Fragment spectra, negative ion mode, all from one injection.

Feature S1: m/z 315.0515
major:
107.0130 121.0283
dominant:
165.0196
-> [M-H]- of C16H12O7; a weak lead is Rhamnetin, COc1cc(O)c2c(=O)c(O)c(-c3ccc(O)c(O)c3)oc2c1 or something close to it. Estimated probability 0.52. Retention time: 4.1 min. CE 30.
Ranked candidates for C16H12O7 [M-H]-: 0.48 Rhamnetin, COc1cc(O)c2c(=O)c(O)c(-c3ccc(O)c(O)c3)oc2c1; 0.03 COc1cc(O)c2c(=O)c(O)c(-c3cc(O)cc(O)c3)oc2c1; 0.49 none of these
Annotated peaks: 165.0196 C8H5O4-

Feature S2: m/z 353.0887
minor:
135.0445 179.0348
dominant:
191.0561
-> Chlorogenic Acid, O=C(C=Cc1ccc(O)c(O)c1)OC1CC(O)(C(=O)O)CC(O)C1O or a close isomer (C16H18O9, [M-H]-). Class: Cinnamic acids and derivatives. Estimated probability 0.92. Retention time: 4.2 min. CE 30.
Ranked candidates for C16H18O9 [M-H]-: 0.42 Chlorogenic Acid, O=C(C=Cc1ccc(O)c(O)c1)OC1CC(O)(C(=O)O)CC(O)C1O; 0.04 Cryptochlorogenic acid, O=C(C=Cc1ccc(O)c(O)c1)OC1C(O)CC(O)(C(=O)O)CC1O; 0.54 none of these
Annotated peaks: 135.0445 C8H7O2-; 179.0348 C9H7O4-; 191.0561 C7H11O6-

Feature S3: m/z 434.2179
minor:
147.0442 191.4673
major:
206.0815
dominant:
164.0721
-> Ion C23H32NO7-, likely [M-H]- of C23H33NO7; structure open. Class: Carboxylic acids and derivatives. Estimated probability 0.78. Retention time: 4.3 min. CE 30.
Annotated peaks: 147.0442 C9H7O2-; 164.0721 C9H10NO2-; 206.0815 C11H12NO3-

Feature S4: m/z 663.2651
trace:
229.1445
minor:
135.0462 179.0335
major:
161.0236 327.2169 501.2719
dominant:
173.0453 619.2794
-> Best ion formula, uncertain: C33H43O14-. Estimated probability 0.80. Retention time: 4.4 min. CE 30.
Annotated peaks: 161.0236 C9H5O3-; 173.0453 C7H9O5-; 229.1445 C12H21O4-; 327.2169 C18H31O5-

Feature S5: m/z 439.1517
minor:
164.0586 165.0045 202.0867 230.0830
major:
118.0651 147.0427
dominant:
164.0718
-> Best ion formula, uncertain: C23H23N2O7-. Estimated probability 0.69. Retention time: 4.3 min. CE 30.
Ranked candidates for C23H24N2O7 [M-H]-: 0.07 bis[(2S)-2-amino-3-phenylpropanoyl] 2-oxopentanedioate, NC(Cc1ccccc1)C(=O)OC(=O)CCC(=O)C(=O)OC(=O)C(N)Cc1ccccc1; 0.04 CCOc1cccc(C2NC(C)(C(=O)O)C3C(=O)N(c4ccccc4OC)C(=O)C23)c1O; 0.89 none of these
Annotated peaks: 164.0586 C8H8N2O2-•; 164.0718 C9H10NO2-; 165.0045 C4H5O7-; 202.0867 C12H12NO2-

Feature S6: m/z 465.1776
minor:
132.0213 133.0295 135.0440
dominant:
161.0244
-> Ion C23H29O10-, likely [M-H]- of C23H30O10; structure open. Class: Cinnamic acids and derivatives. Estimated probability 0.82. Retention time: 4.2 min. CE 30.
Annotated peaks: 133.0295 C8H5O2-; 135.0440 C8H7O2-; 161.0244 C9H5O3-

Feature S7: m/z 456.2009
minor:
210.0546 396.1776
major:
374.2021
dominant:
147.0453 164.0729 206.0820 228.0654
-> Ion C23H31NNaO7-, likely [M+Na-2H]- of C23H33NO7; structure open. Class: Carboxylic acids and derivatives. Another ion of the same compound would help confirm this. Estimated probability 0.72. Retention time: 4.4 min. CE 30.
Annotated peaks: 147.0453 C9H7O2-; 206.0820 C11H12NO3-; 228.0654 C13H10NO3-; 396.1776 C21H27NNaO5- (loss of C2H4O2)

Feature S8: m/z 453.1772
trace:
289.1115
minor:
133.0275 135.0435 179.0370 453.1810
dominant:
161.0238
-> Best ion formula, uncertain: C22H29O10-. Another ion of the same compound would help confirm this. Estimated probability 0.62. Retention time: 4.2 min. CE 30.
Annotated peaks: 161.0238 C9H5O3-; 453.1810 C22H29O10- (precursor)

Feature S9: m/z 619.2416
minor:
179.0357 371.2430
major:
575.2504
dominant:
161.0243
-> Best ion formula, uncertain: C31H39O13-. Estimated probability 0.60. The spectrum may be mixed. Retention time: 4.2 min. CE 30.
Annotated peaks: 161.0243 C9H5O3-; 179.0357 C9H7O4-; 575.2504 C30H39O11- (loss of CO2)

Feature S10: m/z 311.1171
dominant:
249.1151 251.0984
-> Best ion formula, uncertain: C12H23O7S-. A better scan would help confirm this. Some main peaks are unassigned, so the spectrum may be mixed. Retention time: 4.2 min. CE 30.

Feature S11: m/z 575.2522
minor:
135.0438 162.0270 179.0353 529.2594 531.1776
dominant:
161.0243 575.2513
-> Ion C30H39O11-, likely [M-H]- of C30H40O11; structure open. Estimated probability 0.84. Retention time: 4.3 min. CE 30.
Annotated peaks: 161.0243 C9H5O3-; 179.0353 C9H7O4-; 575.2513 C30H39O11- (precursor)

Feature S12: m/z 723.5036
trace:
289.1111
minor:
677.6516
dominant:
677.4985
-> No confident formula. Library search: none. Retention time: 4.1 min. CE 30.

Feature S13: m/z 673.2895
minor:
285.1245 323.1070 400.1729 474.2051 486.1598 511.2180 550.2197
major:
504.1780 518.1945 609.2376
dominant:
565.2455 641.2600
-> Ion C36H41N4O9-, likely [M-H]- of C36H42N4O9; structure open. Class: Tetrapyrroles and derivatives. Estimated probability 0.89. Retention time: 4.3 min. CE 30.
Annotated peaks: 285.1245 C16H17N2O3-; 323.1070 C23H15O2-; 400.1729 C17H26N3O8-; 504.1780 C27H26N3O7-; 511.2180 C26H31N4O7-; 550.2197 C29H32N3O8-; 641.2600 C35H37N4O8- (loss of CH4O)

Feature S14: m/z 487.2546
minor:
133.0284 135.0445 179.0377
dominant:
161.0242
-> Best ion formula, uncertain: C24H39O10-. Estimated probability 0.60. The spectrum may be mixed. Retention time: 4.3 min. CE 30.
Annotated peaks: 133.0284 C8H5O2-; 135.0445 C8H7O2-; 161.0242 C9H5O3-

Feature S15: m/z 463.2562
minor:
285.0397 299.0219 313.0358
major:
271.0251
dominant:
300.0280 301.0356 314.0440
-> Best ion formula, uncertain: C22H39O10-. A better scan would help confirm this. Some main peaks are unassigned, so the spectrum may be mixed. Retention time: 4.2 min. CE 30.

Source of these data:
Species: Ipomoea batatas
Instrument: Shimadzu LCMS-9030
Material: leaves
Method: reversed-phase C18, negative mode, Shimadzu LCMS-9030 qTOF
Strain: Blesbok
Extract: 80% methanol
Run details: sample source: leaves Biological Replication
Project: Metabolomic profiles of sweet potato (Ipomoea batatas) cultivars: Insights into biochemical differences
